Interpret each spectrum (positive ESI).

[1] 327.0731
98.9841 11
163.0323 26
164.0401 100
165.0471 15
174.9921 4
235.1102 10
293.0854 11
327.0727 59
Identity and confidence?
Tentative composition C16H15N4S2+. It comes off at 7.7 min.
Assigned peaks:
  163.0323: C8H7N2S+
  164.0401: C8H8N2S+•
  165.0471: C8H9N2S+
  293.0854: C16H13N4S+
  327.0727: C16H15N4S2+ (precursor)

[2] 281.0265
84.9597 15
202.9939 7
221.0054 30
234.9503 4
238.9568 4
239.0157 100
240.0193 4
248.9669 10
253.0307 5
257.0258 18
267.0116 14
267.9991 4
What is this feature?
[M+Na]+ of C10H10O8; a weak lead is Aceglatone, CC(=O)OC1C(=O)OC2C(OC(C)=O)C(=O)OC12 or something close to it. It comes off at 7.7 min.
Assigned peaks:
  221.0054: C8H6NaO6+
  239.0157: C8H8NaO7+
  267.0116: C9H8NaO8+
Ranked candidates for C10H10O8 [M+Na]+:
  Aceglatone, CC(=O)OC1C(=O)OC2C(OC(C)=O)C(=O)OC12, p=42%
  CC(=O)OC(=O)CC(=O)C(=O)CC(=O)OC(C)=O (in silico), p=3%
  none of these, p=55%

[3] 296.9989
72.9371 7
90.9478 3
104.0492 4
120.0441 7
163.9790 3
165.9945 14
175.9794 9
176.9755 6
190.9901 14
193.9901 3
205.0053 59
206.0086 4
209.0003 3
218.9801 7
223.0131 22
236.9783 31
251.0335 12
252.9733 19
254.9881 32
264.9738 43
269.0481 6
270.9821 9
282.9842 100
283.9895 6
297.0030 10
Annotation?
Losses from the precursor: CH4O to 264.9738, C2H2O to 254.9881, C2H4O2 to 236.9783. Formula: undetermined. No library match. It comes off at 7.7 min.

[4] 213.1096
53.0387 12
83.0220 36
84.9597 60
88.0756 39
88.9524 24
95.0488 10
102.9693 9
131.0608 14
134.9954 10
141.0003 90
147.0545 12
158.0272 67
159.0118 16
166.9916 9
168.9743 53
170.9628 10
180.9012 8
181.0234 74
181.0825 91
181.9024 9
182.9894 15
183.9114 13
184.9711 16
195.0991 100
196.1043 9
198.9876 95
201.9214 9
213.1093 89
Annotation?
Tentative composition C9H18NaO4+. The call may need more than this one scan. Some main peaks are unassigned, so the spectrum may be mixed. It comes off at 7.7 min.

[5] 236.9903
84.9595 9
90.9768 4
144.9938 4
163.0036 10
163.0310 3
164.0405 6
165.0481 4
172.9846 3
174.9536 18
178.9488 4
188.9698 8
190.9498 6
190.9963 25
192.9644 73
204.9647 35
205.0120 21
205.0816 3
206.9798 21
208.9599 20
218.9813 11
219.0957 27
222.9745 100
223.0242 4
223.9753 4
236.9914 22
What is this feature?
Likely inorganic or metal-containing ion. It comes off at 7.7 min.

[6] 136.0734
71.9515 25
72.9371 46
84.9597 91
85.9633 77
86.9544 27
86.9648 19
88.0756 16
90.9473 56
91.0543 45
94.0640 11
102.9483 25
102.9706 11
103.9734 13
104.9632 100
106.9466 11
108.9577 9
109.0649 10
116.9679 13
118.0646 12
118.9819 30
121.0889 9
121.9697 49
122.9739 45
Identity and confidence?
Likely inorganic or metal-containing ion. It comes off at 7.7 min.

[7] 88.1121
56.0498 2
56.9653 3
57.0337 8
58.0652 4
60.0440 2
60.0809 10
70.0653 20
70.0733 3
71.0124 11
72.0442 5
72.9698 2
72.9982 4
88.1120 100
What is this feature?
C5H14N+; most likely C5H13N as [M+H]+. No structure assigned. It comes off at 7.7 min.

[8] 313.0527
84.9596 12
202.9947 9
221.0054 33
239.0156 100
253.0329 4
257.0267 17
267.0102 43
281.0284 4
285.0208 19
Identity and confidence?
Losses from the precursor: C2H4 to 285.0208, C2H6O to 267.0102. Candidate ion formulas, none certain: C17H13O4S+ (71% of fragment height). If right, neutral C17H12O4S, [M+H]+. Assuming C17H13O4S+: assigned ions: 285.0208 C15H9O4S+, 257.0267 C14H9O3S+. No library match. It comes off at 7.7 min.

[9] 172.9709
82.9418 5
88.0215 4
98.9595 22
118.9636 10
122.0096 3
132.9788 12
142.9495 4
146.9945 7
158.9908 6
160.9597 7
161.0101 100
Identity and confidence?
Likely inorganic or metal-containing ion. It comes off at 7.7 min.

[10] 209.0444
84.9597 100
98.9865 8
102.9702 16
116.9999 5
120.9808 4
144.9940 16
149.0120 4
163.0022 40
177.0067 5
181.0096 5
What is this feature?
Likely calcium adduct ion: CaC5H12N3O2Na+. It comes off at 7.7 min.

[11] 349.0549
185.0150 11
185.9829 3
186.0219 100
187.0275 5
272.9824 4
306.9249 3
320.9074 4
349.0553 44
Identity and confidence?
Tentative composition C16H14N4NaS2+. This ion alone may not settle the call. It comes off at 7.7 min.
Assigned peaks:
  185.0150: C8H6N2NaS+
  349.0553: C16H14N4NaS2+ (precursor)

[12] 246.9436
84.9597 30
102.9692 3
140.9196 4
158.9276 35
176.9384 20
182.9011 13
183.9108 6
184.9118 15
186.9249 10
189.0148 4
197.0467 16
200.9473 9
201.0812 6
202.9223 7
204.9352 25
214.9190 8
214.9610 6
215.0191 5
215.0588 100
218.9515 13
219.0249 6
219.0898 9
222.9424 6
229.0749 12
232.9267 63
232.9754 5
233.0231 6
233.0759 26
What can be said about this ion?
Likely inorganic or metal-containing ion. It comes off at 7.7 min.

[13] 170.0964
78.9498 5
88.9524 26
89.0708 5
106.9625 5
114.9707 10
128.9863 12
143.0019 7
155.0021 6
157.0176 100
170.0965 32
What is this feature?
Tentative composition C12H12N+. Some main peaks are unassigned, so the spectrum may be mixed. It comes off at 7.7 min.

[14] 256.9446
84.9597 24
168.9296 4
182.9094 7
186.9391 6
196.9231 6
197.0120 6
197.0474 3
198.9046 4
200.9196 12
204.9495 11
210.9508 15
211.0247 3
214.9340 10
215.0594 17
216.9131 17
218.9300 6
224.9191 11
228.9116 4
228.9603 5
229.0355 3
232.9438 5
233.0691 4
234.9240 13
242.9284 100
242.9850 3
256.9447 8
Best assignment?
Likely inorganic or metal-containing ion. It comes off at 7.8 min.

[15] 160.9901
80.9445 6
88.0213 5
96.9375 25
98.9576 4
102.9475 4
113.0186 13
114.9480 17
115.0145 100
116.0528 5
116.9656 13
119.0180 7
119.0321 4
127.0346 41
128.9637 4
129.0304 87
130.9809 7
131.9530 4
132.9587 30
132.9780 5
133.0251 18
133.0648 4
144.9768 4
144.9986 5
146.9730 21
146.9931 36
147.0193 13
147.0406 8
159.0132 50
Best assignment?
Likely magnesium adduct ion: MgC7H5OS+. It comes off at 7.8 min.

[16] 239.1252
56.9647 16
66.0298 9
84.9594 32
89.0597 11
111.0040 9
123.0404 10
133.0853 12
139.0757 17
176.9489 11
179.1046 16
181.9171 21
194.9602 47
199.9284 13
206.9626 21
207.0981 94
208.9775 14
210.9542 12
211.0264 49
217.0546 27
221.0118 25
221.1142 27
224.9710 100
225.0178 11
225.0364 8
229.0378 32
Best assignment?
Losses from the precursor: H2O to 221.1142, CH4O to 207.0981, C2H4O2 to 179.1046. Formula: undetermined. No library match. It comes off at 7.8 min.

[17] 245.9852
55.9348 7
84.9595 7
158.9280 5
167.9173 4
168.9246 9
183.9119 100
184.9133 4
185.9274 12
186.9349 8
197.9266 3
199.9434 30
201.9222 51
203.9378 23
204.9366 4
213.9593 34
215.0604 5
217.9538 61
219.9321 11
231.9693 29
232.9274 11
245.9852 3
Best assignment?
Likely inorganic or metal-containing ion. It comes off at 7.8 min.

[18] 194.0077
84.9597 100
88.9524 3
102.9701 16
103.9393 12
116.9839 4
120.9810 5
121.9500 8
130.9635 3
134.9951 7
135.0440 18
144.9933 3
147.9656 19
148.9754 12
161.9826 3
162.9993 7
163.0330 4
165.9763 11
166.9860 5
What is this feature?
Likely inorganic or metal-containing ion. It comes off at 7.8 min.

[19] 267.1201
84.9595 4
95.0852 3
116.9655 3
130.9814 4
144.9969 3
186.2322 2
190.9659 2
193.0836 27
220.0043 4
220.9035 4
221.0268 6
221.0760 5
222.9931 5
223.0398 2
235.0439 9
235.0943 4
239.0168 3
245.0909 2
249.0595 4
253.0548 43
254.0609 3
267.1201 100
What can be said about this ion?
Tentative composition C12H20NaO5+. It comes off at 7.8 min.

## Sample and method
Organism: Mus musculus
MS platform: Q Exactive HF
Material: pancreatic islets
Dataset: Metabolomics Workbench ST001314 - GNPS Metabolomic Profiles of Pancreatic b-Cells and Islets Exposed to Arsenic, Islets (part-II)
